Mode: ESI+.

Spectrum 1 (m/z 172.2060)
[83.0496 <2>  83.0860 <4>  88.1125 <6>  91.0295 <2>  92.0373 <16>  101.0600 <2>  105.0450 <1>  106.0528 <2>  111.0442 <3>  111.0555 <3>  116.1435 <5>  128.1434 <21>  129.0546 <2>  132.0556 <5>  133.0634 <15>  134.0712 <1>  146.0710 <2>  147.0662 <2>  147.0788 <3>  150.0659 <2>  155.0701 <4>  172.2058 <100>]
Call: Best ion formula, uncertain: C11H26N+. This scan alone may not settle the call. Retention 10.7 min.

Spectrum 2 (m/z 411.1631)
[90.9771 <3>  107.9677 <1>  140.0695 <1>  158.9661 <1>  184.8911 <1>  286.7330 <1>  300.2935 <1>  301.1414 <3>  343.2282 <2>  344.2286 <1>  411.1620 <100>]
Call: Best ion formula, uncertain: C18H28NaO9+. This ion alone may not settle the call. Retention 10.8 min.

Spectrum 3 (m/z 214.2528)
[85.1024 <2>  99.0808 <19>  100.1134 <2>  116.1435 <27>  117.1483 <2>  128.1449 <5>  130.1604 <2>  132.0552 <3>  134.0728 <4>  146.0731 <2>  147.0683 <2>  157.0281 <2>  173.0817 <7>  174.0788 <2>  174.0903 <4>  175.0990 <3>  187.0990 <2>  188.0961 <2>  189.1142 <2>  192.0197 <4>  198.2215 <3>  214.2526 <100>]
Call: Best ion formula, uncertain: C14H32N+. This scan alone may not settle the call. Retention 10.8 min.

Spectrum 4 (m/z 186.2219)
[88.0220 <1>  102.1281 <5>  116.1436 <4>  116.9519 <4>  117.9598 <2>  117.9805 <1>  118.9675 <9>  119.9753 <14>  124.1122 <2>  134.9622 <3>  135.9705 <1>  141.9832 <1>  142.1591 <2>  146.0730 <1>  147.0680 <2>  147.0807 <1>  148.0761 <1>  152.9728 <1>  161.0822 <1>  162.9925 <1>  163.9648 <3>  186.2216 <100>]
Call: Best ion formula, uncertain: C12H28N+. Possibly formed in the source. Retention 10.8 min.

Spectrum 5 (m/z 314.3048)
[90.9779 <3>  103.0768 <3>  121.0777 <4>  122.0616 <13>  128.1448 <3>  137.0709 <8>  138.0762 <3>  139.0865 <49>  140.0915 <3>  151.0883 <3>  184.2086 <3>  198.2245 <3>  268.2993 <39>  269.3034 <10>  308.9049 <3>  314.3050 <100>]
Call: Likely formula C19H39NO2 ([M+H]+, ion C19H40NO2+). Retention 10.8 min.

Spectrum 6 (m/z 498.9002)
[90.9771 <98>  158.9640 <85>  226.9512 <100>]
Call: Likely salt cluster ion: C7H3O10F6Na6+. Estimated probability 0.96. Retention 10.8 min.

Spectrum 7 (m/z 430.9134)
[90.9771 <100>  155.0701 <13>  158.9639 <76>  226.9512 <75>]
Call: Reads as inorganic or metal-containing ion. Estimated probability 0.80. Retention 10.8 min.

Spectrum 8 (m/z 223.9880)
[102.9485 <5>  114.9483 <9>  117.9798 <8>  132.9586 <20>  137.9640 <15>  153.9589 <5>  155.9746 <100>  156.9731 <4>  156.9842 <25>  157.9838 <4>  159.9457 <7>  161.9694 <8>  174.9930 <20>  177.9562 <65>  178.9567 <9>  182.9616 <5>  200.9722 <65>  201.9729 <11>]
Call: Reads as inorganic or metal-containing ion. Estimated probability 0.80. Retention 10.8 min.

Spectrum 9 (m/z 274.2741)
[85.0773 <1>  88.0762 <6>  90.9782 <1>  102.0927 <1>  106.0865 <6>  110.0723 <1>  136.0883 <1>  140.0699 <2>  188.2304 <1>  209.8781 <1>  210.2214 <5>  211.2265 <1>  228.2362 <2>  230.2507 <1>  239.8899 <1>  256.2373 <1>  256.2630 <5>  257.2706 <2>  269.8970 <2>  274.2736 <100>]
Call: Ion formula C16H36NO2+; adduct and structure open. This scan alone may not settle the call. Estimated probability 0.91. Retention 10.8 min.
Peak assignments: 210.2214 C14H28N+ (C2H8O2 lost); 230.2507 C14H32NO+ (C2H4O lost); 256.2630 C16H34NO+ (H2O lost); 274.2736 precursor

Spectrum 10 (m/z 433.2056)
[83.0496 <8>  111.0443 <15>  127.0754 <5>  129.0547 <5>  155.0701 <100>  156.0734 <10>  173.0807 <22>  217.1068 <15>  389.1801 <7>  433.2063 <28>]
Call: [M+H]+ of C20H32O10; best candidate, uncertain: 1,4,7,14,17,20-hexaoxacyclohexacosane-8,13,21,26-tetrone, O=C1CCCCC(=O)OCCOCCOC(=O)CCCCC(=O)OCCOCCO1. Likely class: Carboxylic acids and derivatives. Estimated probability 0.67. Retention 10.8 min.
Peak assignments: 83.0496 C5H7O+; 111.0443 C6H7O2+; 127.0754 C7H11O2+; 129.0547 C6H9O3+; 217.1068 C10H17O5+; 389.1801 C18H29O9+ (C2H4O lost); 433.2063 precursor
Structure candidates for C20H32O10 [M+H]+, most likely first: 1,4,7,14,17,20-hexaoxacyclohexacosane-8,13,21,26-tetrone, O=C1CCCCC(=O)OCCOCCOC(=O)CCCCC(=O)OCCOCCO1 0.67; none of these 0.33

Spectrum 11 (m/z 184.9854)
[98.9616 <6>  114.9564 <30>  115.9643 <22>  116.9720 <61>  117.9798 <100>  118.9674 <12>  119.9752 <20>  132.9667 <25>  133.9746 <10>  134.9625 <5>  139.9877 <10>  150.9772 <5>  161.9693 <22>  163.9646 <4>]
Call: Reads as inorganic or metal-containing ion. Estimated probability 0.80. Retention 10.9 min.

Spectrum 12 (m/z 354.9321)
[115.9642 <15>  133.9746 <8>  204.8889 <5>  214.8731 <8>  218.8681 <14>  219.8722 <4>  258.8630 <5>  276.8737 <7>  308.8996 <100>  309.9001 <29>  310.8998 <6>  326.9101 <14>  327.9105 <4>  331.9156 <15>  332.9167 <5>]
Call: Reads as inorganic or metal-containing ion. Estimated probability 0.80. Retention 10.9 min.

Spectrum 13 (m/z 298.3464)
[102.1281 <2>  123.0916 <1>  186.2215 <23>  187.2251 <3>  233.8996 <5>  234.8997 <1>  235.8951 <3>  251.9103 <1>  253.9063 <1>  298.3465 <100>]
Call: Best ion formula, uncertain: C20H44N+. Estimated probability 0.84. Retention 10.9 min.
Peak assignments: 102.1281 C6H16N+; 186.2215 C12H28N+; 298.3465 precursor

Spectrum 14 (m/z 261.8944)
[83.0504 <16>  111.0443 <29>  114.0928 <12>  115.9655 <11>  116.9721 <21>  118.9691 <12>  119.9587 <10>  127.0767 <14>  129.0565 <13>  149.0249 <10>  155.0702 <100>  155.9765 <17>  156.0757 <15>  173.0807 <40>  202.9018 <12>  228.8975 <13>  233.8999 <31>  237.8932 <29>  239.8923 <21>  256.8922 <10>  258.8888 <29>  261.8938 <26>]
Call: Reads as inorganic or metal-containing ion. Estimated probability 0.80. Retention 10.9 min.

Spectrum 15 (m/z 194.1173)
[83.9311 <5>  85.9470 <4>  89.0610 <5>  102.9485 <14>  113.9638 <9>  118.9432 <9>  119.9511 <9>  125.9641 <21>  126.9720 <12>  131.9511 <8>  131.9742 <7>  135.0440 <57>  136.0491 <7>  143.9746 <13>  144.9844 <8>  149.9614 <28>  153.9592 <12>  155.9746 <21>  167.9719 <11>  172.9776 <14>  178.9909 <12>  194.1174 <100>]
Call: Best ion formula, uncertain: C11H16NO2+. Much of the strong signal is not assigned to this ion. Retention 10.9 min.

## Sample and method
Organism or sample type: Homo sapiens
Acquired on: Q Exactive
Preparation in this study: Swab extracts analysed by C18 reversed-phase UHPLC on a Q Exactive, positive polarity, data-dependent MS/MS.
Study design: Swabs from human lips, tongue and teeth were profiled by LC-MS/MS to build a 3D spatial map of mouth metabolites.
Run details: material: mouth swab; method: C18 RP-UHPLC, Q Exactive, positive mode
Dataset: 3DMouth - A spatial analysis of the human mouth metabolites
Repository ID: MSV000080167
